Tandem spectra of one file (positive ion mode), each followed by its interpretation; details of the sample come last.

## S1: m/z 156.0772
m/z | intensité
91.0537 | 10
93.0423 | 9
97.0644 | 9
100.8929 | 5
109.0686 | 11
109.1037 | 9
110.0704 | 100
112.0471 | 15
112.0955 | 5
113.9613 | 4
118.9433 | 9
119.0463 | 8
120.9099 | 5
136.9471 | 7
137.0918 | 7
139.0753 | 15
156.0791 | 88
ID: Tentative formulas, best first: C6H10N3O2+ 0.13. Fragments with one fitting formula: 91.0537 C7H7+. Retention 0.8 min.

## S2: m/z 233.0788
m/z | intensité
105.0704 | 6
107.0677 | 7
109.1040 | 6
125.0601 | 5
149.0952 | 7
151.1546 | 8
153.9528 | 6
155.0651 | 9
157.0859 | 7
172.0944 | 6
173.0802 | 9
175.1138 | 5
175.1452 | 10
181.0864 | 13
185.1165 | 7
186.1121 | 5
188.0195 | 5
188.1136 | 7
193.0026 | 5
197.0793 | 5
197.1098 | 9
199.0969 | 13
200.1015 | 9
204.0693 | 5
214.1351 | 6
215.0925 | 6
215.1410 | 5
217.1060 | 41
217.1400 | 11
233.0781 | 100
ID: Fragments with one fitting formula: 125.0601 C7H9O2+, 105.0704 C8H9+. Retention 0.8 min.

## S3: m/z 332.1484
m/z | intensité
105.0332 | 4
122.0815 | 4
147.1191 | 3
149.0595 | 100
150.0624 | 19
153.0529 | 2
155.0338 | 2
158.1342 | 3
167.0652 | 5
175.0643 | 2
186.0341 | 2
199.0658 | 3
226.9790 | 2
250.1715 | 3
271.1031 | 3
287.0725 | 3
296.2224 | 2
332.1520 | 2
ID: Likely Diethylene glycol dibenzoate, O=C(OCCOCCOC(=O)c1ccccc1)c1ccccc1 (C18H18O5, [M+NH4]+). This scan alone may not settle the call. Estimated probability 0.73. Retention 0.9 min.
Peak assignments: 105.0332 C7H5O+ benzoyl; 149.0595 C9H9O2+ (piece *CCOC(=O)c1ccccc1); 332.1520 precursor
Candidates for C18H18O5 [M+NH4]+, with the chance of each: Diethylene glycol dibenzoate, O=C(OCCOCCOC(=O)c1ccccc1)c1ccccc1: 73%; not listed: 27%

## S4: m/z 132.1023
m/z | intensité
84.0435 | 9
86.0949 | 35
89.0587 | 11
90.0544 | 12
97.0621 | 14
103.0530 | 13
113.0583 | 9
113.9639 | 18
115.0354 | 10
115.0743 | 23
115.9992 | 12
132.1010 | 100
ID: C6H14NO2+; most likely C6H13NO2 as [M+H]+. No structure assigned. Retention 0.9 min.

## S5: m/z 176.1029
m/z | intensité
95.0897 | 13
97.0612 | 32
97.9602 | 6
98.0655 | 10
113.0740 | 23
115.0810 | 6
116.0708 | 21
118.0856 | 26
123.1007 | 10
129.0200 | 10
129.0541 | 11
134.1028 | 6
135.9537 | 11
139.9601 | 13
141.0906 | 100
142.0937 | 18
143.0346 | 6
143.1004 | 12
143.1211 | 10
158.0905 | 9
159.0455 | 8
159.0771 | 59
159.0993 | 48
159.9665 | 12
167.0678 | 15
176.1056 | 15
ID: C6H14N3O3+; most likely C6H13N3O3 as [M+H]+. No structure assigned. Class: Carboxylic acids and derivatives. Estimated probability 0.86. Retention 0.9 min.
Peak assignments: 116.0708 C5H10NO2+; 118.0856 C5H12NO2+; 159.0771 C6H11N2O3+
Candidates for C6H13N3O3 [M+H]+, with the chance of each: Citrulline, NC(=O)NCCCC(N)C(=O)O: 22%; 5-Guanidino-2-hydroxypentanoic acid, N=C(N)NCCCC(O)C(=O)O: 9%; not listed: 69%

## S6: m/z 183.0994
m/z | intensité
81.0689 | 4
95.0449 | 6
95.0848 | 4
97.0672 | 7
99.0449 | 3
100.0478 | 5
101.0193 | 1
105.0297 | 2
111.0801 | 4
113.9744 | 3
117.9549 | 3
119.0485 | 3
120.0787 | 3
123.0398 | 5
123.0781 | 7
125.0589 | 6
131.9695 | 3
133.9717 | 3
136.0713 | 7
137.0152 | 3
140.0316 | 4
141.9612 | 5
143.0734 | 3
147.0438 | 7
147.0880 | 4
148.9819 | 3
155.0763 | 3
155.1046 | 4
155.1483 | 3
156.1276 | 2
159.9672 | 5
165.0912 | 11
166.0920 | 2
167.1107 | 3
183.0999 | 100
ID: Best ion formula, uncertain: C6H11N6O+. This scan alone may not settle the call. Retention 0.9 min.

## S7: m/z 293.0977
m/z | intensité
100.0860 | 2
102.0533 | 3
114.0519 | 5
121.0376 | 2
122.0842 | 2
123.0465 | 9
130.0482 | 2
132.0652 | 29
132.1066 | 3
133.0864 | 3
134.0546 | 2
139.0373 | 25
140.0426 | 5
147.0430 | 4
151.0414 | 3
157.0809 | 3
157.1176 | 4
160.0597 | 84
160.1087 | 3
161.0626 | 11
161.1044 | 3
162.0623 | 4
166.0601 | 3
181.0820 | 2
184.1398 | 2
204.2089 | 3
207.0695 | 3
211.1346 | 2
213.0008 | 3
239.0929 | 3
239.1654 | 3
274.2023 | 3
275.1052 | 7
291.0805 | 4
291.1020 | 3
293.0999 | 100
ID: [M+H]+ of C10H16N2O8; best candidate, uncertain: EDTA, O=C(O)CN(CCN(CC(=O)O)CC(=O)O)CC(=O)O. Class: Carboxylic acids and derivatives. Estimated probability 0.58. Retention 0.9 min.
Peak assignments: 132.0652 C5H10NO3+; 133.0864 C6H13O3+; 147.0430 C9H7O2+; 160.0597 C6H10NO4+; 293.0999 precursor
Candidates for C10H16N2O8 [M+H]+, with the chance of each: EDTA, O=C(O)CN(CCN(CC(=O)O)CC(=O)O)CC(=O)O: 58%; not listed: 42%

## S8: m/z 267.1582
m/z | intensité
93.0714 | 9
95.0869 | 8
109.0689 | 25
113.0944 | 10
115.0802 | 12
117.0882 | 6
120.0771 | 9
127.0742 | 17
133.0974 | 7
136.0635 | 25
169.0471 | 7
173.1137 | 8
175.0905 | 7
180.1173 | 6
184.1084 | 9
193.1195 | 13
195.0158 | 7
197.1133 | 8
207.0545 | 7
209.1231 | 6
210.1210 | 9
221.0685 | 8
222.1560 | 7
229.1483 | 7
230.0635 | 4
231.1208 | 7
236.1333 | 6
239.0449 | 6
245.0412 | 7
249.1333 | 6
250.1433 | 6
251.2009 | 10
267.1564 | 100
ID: Best ion formula, uncertain: C15H23O4+. Retention 0.9 min.

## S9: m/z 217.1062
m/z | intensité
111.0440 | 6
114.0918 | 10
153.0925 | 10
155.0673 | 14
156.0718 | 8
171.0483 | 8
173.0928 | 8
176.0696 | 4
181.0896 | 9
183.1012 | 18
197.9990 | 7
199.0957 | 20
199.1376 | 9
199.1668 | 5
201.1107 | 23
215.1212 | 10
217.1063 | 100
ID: Best ion formula, uncertain: C10H17O5+. Another ion of the same compound would help confirm this. Retention 0.9 min.

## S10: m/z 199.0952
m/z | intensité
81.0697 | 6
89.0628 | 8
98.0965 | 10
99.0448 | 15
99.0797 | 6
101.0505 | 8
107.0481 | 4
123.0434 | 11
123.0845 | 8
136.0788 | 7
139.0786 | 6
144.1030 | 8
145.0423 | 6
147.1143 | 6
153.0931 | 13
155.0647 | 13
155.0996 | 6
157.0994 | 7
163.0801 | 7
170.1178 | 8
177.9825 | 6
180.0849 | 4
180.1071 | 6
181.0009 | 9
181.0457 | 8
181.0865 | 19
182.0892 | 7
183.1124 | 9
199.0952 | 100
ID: Best ion formula, uncertain: C10H15O4+. Retention 1.0 min.

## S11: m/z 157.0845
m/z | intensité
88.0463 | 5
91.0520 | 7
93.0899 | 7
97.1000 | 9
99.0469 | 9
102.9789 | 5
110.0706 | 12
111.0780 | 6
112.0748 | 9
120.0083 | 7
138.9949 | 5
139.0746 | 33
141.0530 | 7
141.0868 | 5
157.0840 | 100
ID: Best ion formula, uncertain: C6H14NaO3+. This scan alone may not settle the call. Retention 1.0 min.

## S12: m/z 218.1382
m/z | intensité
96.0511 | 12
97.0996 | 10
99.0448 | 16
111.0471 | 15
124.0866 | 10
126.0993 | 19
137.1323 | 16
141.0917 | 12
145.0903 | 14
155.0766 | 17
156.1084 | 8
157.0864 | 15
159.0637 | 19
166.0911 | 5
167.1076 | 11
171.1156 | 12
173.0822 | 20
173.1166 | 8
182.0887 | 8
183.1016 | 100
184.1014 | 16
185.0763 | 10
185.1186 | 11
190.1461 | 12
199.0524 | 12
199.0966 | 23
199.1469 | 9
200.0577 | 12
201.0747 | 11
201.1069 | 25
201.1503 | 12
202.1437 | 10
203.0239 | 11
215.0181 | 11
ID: Composition C10H20NO4+; not identified further. Retention 1.1 min.

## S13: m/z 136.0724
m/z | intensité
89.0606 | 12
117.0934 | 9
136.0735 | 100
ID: Best ion formula, uncertain: C6H11NNaO+. This scan alone may not settle the call. Retention 1.1 min.

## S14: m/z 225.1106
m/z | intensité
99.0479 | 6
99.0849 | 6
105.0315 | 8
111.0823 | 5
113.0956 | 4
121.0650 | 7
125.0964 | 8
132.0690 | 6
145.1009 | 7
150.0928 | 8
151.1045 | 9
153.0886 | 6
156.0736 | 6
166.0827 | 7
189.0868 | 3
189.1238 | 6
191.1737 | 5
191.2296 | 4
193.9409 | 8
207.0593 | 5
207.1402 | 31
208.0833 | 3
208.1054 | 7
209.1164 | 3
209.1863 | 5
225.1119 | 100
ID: Best ion formula, uncertain: C12H17O4+. The call may need more than this one scan. Retention 1.2 min.

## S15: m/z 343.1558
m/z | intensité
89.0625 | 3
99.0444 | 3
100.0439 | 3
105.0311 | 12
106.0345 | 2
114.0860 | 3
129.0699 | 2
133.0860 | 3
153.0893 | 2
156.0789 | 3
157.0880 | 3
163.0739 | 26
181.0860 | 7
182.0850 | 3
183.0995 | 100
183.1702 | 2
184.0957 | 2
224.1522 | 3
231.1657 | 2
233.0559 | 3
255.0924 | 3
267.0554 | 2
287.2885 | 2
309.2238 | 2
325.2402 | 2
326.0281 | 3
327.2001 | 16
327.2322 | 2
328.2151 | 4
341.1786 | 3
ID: Composition C20H23O5+; not identified further. This scan alone may not settle the call. Some main peaks are unassigned, so the spectrum may be mixed. Retention 1.3 min.

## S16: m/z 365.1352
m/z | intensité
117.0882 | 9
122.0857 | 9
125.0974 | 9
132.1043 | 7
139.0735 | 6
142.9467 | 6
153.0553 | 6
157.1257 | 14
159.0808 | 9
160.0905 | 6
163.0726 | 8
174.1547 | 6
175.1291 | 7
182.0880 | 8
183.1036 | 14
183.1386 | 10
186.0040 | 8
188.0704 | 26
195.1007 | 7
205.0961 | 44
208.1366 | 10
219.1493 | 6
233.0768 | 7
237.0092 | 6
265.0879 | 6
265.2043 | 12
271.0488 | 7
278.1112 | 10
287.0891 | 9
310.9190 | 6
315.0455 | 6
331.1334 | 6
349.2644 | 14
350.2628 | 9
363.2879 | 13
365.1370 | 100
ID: Best ion formula, uncertain: C20H22NaO5+. Another ion of the same compound would help confirm this. Some main peaks are unassigned, so the spectrum may be mixed. Retention 1.3 min.

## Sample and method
Species named by the depositors: Homo sapiens
MS platform: maXis
Preparation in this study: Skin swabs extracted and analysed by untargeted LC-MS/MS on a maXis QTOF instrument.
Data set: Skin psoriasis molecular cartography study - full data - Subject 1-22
Tags: Skin, Psoriasis
MassIVE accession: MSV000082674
